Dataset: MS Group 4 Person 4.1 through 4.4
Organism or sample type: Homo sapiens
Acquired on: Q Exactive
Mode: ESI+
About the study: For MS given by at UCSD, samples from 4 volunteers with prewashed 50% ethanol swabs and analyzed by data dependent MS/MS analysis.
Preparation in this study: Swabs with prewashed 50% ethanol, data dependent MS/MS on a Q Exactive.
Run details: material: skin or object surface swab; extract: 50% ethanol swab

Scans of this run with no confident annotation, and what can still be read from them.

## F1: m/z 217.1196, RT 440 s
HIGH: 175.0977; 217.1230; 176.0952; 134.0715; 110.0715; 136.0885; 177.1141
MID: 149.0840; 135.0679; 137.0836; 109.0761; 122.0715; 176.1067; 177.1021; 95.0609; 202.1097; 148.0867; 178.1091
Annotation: Low-mass fragments fit 134.0715 C7H8N3+, 122.0715 C6H8N3+, 110.0715 C5H8N3+, 109.0761 C6H9N2+, 95.0609 C5H7N2+.

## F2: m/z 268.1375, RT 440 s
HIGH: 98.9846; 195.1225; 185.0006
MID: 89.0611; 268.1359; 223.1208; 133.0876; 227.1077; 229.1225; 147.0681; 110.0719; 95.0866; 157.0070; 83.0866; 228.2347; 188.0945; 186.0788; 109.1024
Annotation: Best ion formula, uncertain: C10H22NO7+. The call may need more than this one scan. Some main peaks are unassigned, so the spectrum may be mixed.

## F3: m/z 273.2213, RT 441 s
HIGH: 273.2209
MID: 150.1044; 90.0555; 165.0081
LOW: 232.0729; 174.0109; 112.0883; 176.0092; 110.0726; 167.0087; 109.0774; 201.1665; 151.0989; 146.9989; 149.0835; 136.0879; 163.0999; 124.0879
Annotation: Best ion formula, uncertain: C19H29O+. The call may need more than this one scan.
